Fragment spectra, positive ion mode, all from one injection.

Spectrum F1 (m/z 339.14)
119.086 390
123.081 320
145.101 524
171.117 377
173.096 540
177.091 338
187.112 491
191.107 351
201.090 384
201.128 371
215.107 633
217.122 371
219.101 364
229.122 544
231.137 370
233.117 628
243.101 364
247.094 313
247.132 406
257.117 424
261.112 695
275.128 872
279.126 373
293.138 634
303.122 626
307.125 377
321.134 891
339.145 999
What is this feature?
Likely calcium adduct ion: CaC17H28O2Cl+. Estimated probability 0.53. RT = 311 s

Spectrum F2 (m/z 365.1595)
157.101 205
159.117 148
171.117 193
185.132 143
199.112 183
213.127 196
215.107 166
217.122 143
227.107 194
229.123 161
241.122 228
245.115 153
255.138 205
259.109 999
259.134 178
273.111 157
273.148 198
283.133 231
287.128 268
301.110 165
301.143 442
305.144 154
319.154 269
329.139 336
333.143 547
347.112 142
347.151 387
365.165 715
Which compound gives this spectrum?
Small ions: 171.117 C13H15+, 159.117 C12H15+. RT = 308 s

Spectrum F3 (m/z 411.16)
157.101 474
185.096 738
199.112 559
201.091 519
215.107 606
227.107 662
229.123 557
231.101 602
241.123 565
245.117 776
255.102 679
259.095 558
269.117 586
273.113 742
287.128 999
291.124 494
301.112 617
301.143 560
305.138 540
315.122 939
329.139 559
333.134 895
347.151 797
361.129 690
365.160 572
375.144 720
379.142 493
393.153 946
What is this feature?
Likely calcium adduct ion: CaC15H33NO7S+. Estimated probability 0.72. RT = 343 s

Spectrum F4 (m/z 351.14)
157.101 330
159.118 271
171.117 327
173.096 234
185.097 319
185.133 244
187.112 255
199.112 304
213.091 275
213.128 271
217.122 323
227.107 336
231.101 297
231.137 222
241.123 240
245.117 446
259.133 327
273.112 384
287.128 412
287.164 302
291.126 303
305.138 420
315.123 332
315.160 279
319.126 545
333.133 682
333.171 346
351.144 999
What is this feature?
Small ions: 171.117 C13H15+, 159.118 C12H15+. RT = 341 s

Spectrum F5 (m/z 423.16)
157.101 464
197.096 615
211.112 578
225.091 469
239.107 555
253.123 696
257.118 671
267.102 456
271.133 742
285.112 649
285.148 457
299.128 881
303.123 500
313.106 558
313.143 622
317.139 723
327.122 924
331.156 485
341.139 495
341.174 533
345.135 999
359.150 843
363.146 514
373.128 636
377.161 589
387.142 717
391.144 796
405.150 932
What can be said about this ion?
Likely calcium adduct ion: CaC16H33NO7S+. Estimated probability 0.82. RT = 344 s

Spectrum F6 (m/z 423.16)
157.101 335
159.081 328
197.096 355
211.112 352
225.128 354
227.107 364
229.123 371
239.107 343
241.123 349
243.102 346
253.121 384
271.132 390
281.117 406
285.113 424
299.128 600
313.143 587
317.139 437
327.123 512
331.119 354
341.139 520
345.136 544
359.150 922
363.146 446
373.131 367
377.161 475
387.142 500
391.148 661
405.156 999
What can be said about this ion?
Likely calcium adduct ion: CaC16H33NO7S+. Estimated probability 0.82. RT = 310 s

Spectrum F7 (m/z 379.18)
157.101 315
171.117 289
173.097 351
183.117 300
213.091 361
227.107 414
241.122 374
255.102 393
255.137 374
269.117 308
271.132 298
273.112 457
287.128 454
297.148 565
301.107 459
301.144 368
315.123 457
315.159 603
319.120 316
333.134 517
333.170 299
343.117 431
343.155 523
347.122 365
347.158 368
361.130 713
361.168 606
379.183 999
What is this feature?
Likely calcium adduct ion: CaC16H34NO4Cl+. Estimated probability 0.55. RT = 308 s

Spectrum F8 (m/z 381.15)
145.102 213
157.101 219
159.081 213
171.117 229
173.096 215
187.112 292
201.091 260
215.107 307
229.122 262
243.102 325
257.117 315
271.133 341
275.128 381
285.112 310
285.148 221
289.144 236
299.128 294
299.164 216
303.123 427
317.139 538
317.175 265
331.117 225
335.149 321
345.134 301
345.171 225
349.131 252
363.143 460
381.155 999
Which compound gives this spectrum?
Likely calcium adduct ion: CaC14H31NO6S+. Estimated probability 0.60. RT = 346 s

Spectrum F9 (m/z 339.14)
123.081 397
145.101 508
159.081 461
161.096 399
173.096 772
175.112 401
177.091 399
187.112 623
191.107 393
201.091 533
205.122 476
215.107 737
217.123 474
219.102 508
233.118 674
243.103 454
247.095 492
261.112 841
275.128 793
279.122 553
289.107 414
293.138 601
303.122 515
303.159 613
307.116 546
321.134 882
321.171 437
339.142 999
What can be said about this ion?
Likely calcium adduct ion: CaC17H28O2Cl+. Estimated probability 0.50. RT = 343 s

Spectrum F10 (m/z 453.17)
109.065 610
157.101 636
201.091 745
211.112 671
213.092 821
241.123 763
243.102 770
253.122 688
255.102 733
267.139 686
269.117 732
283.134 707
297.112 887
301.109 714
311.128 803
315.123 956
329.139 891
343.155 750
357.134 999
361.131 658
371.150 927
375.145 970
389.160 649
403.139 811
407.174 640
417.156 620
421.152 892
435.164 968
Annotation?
Likely metal adduct ion. Estimated probability 0.63. RT = 339 s

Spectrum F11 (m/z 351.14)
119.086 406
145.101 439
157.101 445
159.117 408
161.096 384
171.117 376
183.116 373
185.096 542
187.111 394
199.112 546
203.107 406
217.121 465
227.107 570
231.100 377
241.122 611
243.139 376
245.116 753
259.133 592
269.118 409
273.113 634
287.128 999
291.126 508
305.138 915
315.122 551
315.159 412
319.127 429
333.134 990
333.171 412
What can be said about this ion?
Likely calcium adduct ion: CaC18H28O2Cl+. Estimated probability 0.57. RT = 310 s

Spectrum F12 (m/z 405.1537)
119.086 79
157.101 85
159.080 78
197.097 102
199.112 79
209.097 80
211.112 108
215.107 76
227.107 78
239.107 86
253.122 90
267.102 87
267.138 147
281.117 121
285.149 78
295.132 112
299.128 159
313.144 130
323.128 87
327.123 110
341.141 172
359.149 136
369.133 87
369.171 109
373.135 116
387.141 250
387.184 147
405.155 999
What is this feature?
Small ions: 119.086 C9H11+. RT = 309 s

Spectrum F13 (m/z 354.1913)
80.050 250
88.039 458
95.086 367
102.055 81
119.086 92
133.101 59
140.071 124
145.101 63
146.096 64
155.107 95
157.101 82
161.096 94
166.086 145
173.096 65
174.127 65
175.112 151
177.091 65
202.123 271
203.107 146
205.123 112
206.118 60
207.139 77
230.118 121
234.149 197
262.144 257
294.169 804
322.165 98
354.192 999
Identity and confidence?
Small ions: 174.127 C12H16N+, 146.096 C10H12N+, 145.101 C11H13+, 133.101 C10H13+, 119.086 C9H11+, 102.055 C4H8NO2+, 95.086 C7H11+, 88.039 C3H6NO2+, 80.050 C5H6N+. RT = 339 s

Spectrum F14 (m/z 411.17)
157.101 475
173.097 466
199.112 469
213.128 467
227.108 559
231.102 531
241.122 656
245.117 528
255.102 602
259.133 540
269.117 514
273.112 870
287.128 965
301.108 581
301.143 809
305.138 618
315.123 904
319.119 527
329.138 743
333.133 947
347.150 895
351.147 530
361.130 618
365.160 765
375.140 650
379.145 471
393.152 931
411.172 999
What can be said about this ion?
Likely calcium adduct ion: CaC16H34NO6Cl+. Estimated probability 0.74. RT = 331 s

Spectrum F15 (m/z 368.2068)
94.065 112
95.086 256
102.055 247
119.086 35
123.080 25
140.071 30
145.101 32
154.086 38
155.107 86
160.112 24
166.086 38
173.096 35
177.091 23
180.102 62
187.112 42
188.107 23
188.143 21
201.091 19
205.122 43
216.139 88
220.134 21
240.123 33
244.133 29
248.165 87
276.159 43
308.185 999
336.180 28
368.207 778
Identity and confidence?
Small ions: 102.055 C4H8NO2+, 95.086 C7H11+, 94.065 C6H8N+. RT = 344 s

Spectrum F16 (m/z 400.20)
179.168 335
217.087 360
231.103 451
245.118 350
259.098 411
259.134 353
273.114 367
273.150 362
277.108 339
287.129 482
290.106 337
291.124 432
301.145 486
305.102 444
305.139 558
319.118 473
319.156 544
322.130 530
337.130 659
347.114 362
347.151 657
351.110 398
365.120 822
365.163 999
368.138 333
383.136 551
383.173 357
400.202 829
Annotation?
No annotation. RT = 312 s

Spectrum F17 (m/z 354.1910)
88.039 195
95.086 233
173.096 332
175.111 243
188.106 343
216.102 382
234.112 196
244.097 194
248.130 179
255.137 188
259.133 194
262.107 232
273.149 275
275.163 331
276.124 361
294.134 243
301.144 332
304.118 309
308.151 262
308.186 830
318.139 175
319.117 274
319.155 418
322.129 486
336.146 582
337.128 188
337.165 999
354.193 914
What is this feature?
Small ions: 95.086 C7H11+, 88.039 C3H6NO2+. RT = 318 s

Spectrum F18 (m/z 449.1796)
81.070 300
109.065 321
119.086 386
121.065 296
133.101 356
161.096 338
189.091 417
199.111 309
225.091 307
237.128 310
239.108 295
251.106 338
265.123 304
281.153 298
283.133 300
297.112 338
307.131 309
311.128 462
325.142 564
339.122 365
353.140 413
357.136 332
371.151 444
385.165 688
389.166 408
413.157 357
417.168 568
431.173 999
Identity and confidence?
Small ions: 133.101 C10H13+, 119.086 C9H11+, 81.070 C6H9+. RT = 333 s

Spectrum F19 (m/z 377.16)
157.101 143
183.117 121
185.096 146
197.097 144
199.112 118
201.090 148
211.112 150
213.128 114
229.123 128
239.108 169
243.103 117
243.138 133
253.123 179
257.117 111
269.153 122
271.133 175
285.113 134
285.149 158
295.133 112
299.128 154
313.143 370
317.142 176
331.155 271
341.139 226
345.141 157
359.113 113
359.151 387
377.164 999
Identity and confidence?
No annotation. RT = 309 s

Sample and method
Source given for the study: environmental samples
Acquired on: Q Exactive
Preparation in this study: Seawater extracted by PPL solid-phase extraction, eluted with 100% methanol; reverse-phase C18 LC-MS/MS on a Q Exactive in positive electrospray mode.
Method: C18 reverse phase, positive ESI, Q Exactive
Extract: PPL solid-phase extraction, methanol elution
Latitude and longitude as deposited: 34.85 N, 121.59 W
Material: seawater dissolved organic matter
Study: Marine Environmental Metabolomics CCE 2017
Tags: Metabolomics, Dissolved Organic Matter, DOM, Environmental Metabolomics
